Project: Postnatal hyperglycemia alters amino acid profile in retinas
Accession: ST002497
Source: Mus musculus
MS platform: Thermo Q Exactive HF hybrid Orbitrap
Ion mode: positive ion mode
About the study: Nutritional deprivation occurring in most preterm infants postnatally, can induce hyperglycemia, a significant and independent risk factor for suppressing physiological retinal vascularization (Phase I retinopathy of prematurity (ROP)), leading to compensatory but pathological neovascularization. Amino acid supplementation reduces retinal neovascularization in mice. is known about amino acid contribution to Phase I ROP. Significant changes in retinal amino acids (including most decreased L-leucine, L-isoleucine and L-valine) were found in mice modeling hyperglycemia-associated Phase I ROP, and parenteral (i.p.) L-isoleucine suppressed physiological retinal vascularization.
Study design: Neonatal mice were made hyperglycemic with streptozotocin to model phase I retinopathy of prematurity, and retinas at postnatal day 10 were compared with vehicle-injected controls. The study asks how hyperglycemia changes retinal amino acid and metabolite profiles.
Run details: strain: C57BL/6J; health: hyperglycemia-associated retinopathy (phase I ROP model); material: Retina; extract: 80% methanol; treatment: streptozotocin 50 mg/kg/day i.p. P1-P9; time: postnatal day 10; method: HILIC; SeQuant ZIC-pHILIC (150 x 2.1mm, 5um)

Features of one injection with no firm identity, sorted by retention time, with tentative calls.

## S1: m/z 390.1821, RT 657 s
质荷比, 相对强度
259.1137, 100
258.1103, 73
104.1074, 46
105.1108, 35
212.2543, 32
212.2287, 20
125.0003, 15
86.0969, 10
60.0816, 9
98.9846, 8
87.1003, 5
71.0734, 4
Fragments with one fitting formula: 104.1074 C5H14NO+, 86.0969 C5H12N+.

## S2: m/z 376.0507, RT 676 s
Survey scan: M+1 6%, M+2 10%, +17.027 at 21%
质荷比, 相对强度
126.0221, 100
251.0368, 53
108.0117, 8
Ranked ion formulas (unconfirmed): C17H15ClN3O3S+, score 0.10.

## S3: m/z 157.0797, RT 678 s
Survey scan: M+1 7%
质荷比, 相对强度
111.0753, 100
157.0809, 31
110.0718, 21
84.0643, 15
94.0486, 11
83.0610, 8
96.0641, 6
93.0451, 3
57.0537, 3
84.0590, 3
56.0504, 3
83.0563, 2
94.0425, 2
Mass differences fit CH2O2 to 111.0753. Fragments with one fitting formula: 83.0610 C4H7N2+.

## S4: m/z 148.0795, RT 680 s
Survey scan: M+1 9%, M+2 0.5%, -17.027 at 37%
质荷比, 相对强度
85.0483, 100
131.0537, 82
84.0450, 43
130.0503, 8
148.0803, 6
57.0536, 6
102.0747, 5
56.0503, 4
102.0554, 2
Ion formula C5H11N2O3+; adduct and structure open. What was isolated is the M+1 isotope of that ion.

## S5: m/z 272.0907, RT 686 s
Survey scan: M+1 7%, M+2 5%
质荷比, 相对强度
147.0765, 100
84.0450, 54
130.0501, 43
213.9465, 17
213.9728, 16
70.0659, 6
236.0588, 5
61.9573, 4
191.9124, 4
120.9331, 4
Ranked ion formulas (unconfirmed): C7H18N3O6S+, score 0.77. Top candidate: [M+H]+ of C7H17N3O6S. If C7H18N3O6S+: assigned ions: 147.0765 C5H11N2O3+, 130.0501 C5H8NO3+, 84.0450 C4H6NO+, 70.0659 C4H8N+.

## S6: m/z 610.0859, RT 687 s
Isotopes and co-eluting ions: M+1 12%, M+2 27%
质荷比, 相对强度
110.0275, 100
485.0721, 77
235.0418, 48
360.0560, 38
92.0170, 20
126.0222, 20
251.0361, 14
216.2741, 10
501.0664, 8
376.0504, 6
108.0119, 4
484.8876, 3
Ranked ion formulas (unconfirmed): C17H30N3O15P2S+, score 0.56. Top candidate: [M+H]+ of C17H29N3O15P2S. If C17H30N3O15P2S+: main product ions: 110.0275 C2H8NO2S+, 108.0119 C2H6NO2S+, 92.0170 C2H6NOS+.

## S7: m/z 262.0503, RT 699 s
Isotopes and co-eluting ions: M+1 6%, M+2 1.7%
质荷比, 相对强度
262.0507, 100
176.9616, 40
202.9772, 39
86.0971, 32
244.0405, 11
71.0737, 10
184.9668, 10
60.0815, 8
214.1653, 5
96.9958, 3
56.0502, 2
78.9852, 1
Ranked ion formulas (unconfirmed): C6H17NO6PS+, score 0.39; C11H13NNaO3S+, score 0.18; C10H14Cl2N3O+, score 0.11. Mass differences fit H2O to 244.0405, C3H9N to 202.9772.

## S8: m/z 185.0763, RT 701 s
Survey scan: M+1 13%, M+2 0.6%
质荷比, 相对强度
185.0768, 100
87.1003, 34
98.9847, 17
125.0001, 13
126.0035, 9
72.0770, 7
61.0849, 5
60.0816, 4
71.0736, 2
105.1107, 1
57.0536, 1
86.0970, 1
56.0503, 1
Ion formula C5H15NO4P+; adduct and structure open. What was isolated is the M+1 isotope of that ion.

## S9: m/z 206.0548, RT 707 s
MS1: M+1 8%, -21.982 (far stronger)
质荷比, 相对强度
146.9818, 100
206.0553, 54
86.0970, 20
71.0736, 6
Likely Phosphocholine, C[N+](C)(C)CCOP(=O)([O-])O (C5H14NO4P, [M+Na]+). Likely class: Organic phosphoric acids and derivatives. Confidence 0.89.
Peak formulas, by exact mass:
  m/z 86.0970 C5H12N+ loss of H2NaO4P
  m/z 146.9818 C2H5NaO4P+ loss of C3H9N
  m/z 206.0553 C5H14NNaO4P+ (precursor)
Possible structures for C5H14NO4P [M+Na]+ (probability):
  Phosphocholine, C[N+](C)(C)CCOP(=O)([O-])O, p=0.89
  something else, p=0.11

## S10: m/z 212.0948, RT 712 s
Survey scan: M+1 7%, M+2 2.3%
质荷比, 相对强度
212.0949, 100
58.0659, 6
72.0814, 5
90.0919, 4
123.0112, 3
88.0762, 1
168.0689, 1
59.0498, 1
Ion formula C7H18NO4S+; adduct and structure open. Confidence 1.00.
Peak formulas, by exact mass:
  m/z 58.0659 C3H8N+ loss of C4H10O4S
  m/z 59.0498 C3H7O+ loss of C4H11NO3S
  m/z 72.0814 C4H10N+ loss of C3H8O4S
  m/z 88.0762 C4H10NO+ loss of C3H8O3S
  m/z 90.0919 C4H12NO+ loss of C3H6O3S
  m/z 123.0112 C3H7O3S+ loss of C4H11NO
  m/z 168.0689 C5H14NO3S+ loss of C2H4O
  m/z 212.0949 C7H18NO4S+ (precursor)
Possible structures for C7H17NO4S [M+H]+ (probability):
  C[N+](C)(CCO)CCCS(=O)(=O)[O-], p=0.30
  something else, p=0.70

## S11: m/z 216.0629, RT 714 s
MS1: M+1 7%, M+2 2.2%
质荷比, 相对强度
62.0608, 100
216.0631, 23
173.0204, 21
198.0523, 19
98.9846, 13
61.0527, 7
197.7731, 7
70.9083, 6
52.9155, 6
Likely glycerol-3-phosphoethanolamine, NCCOP(=O)(O)OCC(O)CO (C5H14NO6P, [M+H]+). Confidence 0.86.
Peak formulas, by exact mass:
  m/z 62.0608 C2H8NO+ loss of C3H7O5P
  m/z 98.9846 H4O4P+ loss of C5H11NO2
  m/z 173.0204 C3H10O6P+ loss of C2H5N
  m/z 198.0523 C5H13NO5P+ loss of H2O
  m/z 216.0631 C5H15NO6P+ (precursor)
Possible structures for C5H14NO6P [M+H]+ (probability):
  glycerol-3-phosphoethanolamine, NCCOP(=O)(O)OCC(O)CO, p=0.86
  something else, p=0.14

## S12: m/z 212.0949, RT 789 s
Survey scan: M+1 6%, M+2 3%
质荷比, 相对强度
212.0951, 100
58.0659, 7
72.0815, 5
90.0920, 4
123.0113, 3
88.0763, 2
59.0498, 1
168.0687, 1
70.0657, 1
Ion formula C7H18NO4S+; adduct and structure open. Confidence 1.00.
Peak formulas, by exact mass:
  m/z 58.0659 C3H8N+ loss of C4H10O4S
  m/z 59.0498 C3H7O+ loss of C4H11NO3S
  m/z 70.0657 C4H8N+ loss of C3H10O4S
  m/z 72.0815 C4H10N+ loss of C3H8O4S
  m/z 88.0763 C4H10NO+ loss of C3H8O3S
  m/z 90.0920 C4H12NO+ loss of C3H6O3S
  m/z 123.0113 C3H7O3S+ loss of C4H11NO
  m/z 168.0687 C5H14NO3S+ loss of C2H4O
  m/z 212.0951 C7H18NO4S+ (precursor)
Possible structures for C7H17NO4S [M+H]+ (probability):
  C[N+](C)(CCO)CCCS(=O)(=O)[O-], p=0.30
  something else, p=0.70

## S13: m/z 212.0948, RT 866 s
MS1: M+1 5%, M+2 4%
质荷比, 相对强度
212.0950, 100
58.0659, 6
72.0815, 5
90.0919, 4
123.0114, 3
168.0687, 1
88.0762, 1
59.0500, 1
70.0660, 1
Ion formula C7H18NO4S+; adduct and structure open. Likely class: Organic sulfonic acids and derivatives. Confidence 1.00.
Peak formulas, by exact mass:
  m/z 58.0659 C3H8N+ loss of C4H10O4S
  m/z 59.0500 C3H7O+ loss of C4H11NO3S
  m/z 70.0660 C4H8N+ loss of C3H10O4S
  m/z 72.0815 C4H10N+ loss of C3H8O4S
  m/z 88.0762 C4H10NO+ loss of C3H8O3S
  m/z 90.0919 C4H12NO+ loss of C3H6O3S
  m/z 123.0114 C3H7O3S+ loss of C4H11NO
  m/z 168.0687 C5H14NO3S+ loss of C2H4O
  m/z 212.0950 C7H18NO4S+ (precursor)
Possible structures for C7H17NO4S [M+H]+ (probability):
  C[N+](C)(CCO)CCCS(=O)(=O)[O-], p=0.30
  something else, p=0.70

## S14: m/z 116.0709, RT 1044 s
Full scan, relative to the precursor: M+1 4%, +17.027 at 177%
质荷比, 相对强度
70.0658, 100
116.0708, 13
Ion formula probably C5H10NO2+. Likely class: Carboxylic acids and derivatives. Confidence 0.78.
Peak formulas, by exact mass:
  m/z 70.0658 C4H8N+ loss of CH2O2
  m/z 116.0708 C5H10NO2+ (precursor)
Possible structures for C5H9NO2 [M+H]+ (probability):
  Proline, O=C(O)C1CCCN1, p=0.32
  something else, p=0.68

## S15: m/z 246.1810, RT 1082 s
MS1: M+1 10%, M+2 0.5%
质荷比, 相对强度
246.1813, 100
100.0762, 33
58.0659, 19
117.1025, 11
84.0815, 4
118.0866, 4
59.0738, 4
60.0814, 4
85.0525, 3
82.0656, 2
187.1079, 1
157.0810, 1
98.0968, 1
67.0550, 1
[M]+ of C11H24N3O3; best candidate, uncertain: C[N+](C)(C)CC(=O)NCCCCC(N)C(=O)O. Confidence 0.61.
Peak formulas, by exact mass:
  m/z 58.0659 C3H8N+ loss of C8H16N2O3
  m/z 60.0814 C3H10N+ loss of C8H14N2O3
  m/z 82.0656 C5H8N+ loss of C6H16N2O3
  m/z 84.0815 C5H10N+ loss of C6H14N2O3
  m/z 100.0762 C5H10NO+ loss of C6H14N2O2
  m/z 117.1025 C5H13N2O+ loss of C6H11NO2
  m/z 118.0866 C5H12NO2+ loss of C6H12N2O
  m/z 246.1813 C11H24N3O3+ (precursor)
Possible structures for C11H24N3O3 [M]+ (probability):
  C[N+](C)(C)CC(=O)NCCCCC(N)C(=O)O, p=0.61
  C[N+](C)(C)CC(=O)NC(CCCCN)C(=O)O (in silico), p=0.05
  something else, p=0.34

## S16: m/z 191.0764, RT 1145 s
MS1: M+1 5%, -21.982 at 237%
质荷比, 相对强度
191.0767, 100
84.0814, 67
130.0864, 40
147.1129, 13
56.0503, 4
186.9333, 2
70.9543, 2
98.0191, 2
Not annotated.

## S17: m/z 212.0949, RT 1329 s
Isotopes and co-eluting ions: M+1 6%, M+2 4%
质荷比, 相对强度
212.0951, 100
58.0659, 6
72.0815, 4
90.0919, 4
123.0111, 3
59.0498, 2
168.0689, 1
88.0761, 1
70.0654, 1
Ion formula C7H18NO4S+; adduct and structure open. Confidence 1.00.
Peak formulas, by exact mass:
  m/z 58.0659 C3H8N+ loss of C4H10O4S
  m/z 59.0498 C3H7O+ loss of C4H11NO3S
  m/z 70.0654 C4H8N+ loss of C3H10O4S
  m/z 72.0815 C4H10N+ loss of C3H8O4S
  m/z 88.0761 C4H10NO+ loss of C3H8O3S
  m/z 90.0919 C4H12NO+ loss of C3H6O3S
  m/z 123.0111 C3H7O3S+ loss of C4H11NO
  m/z 168.0689 C5H14NO3S+ loss of C2H4O
  m/z 212.0951 C7H18NO4S+ (precursor)
Possible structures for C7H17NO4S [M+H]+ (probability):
  C[N+](C)(CCO)CCCS(=O)(=O)[O-], p=0.30
  something else, p=0.70

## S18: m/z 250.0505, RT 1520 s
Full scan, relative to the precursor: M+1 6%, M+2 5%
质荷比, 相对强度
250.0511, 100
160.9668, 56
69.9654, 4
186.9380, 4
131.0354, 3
Likely inorganic or metal-containing ion. Confidence 0.65.

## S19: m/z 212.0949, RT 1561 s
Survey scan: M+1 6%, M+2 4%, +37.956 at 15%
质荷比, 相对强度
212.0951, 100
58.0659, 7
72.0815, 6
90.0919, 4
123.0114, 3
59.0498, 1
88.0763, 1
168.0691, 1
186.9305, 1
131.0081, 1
Ion formula C7H18NO4S+; adduct and structure open. Confidence 1.00.
Peak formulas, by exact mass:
  m/z 58.0659 C3H8N+ loss of C4H10O4S
  m/z 59.0498 C3H7O+ loss of C4H11NO3S
  m/z 72.0815 C4H10N+ loss of C3H8O4S
  m/z 88.0763 C4H10NO+ loss of C3H8O3S
  m/z 90.0919 C4H12NO+ loss of C3H6O3S
  m/z 123.0114 C3H7O3S+ loss of C4H11NO
  m/z 168.0691 C5H14NO3S+ loss of C2H4O
  m/z 212.0951 C7H18NO4S+ (precursor)
Possible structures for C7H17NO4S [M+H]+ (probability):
  C[N+](C)(CCO)CCCS(=O)(=O)[O-], p=0.30
  something else, p=0.70

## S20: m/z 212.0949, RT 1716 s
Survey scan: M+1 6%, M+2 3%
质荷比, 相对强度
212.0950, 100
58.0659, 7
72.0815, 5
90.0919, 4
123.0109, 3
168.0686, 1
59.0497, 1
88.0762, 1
Ion formula C7H18NO4S+; adduct and structure open. Confidence 1.00.
Peak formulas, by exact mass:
  m/z 58.0659 C3H8N+ loss of C4H10O4S
  m/z 59.0497 C3H7O+ loss of C4H11NO3S
  m/z 72.0815 C4H10N+ loss of C3H8O4S
  m/z 88.0762 C4H10NO+ loss of C3H8O3S
  m/z 90.0919 C4H12NO+ loss of C3H6O3S
  m/z 123.0109 C3H7O3S+ loss of C4H11NO
  m/z 168.0686 C5H14NO3S+ loss of C2H4O
  m/z 212.0950 C7H18NO4S+ (precursor)
Possible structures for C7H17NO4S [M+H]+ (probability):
  C[N+](C)(CCO)CCCS(=O)(=O)[O-], p=0.30
  something else, p=0.70

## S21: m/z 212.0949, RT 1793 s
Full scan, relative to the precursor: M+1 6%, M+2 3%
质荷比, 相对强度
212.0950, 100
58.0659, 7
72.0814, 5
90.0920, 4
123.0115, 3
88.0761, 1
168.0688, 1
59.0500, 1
Ion formula C7H18NO4S+; adduct and structure open. Confidence 1.00.
Peak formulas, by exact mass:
  m/z 58.0659 C3H8N+ loss of C4H10O4S
  m/z 59.0500 C3H7O+ loss of C4H11NO3S
  m/z 72.0814 C4H10N+ loss of C3H8O4S
  m/z 88.0761 C4H10NO+ loss of C3H8O3S
  m/z 90.0920 C4H12NO+ loss of C3H6O3S
  m/z 123.0115 C3H7O3S+ loss of C4H11NO
  m/z 168.0688 C5H14NO3S+ loss of C2H4O
  m/z 212.0950 C7H18NO4S+ (precursor)
Possible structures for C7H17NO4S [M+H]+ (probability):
  C[N+](C)(CCO)CCCS(=O)(=O)[O-], p=0.30
  something else, p=0.70
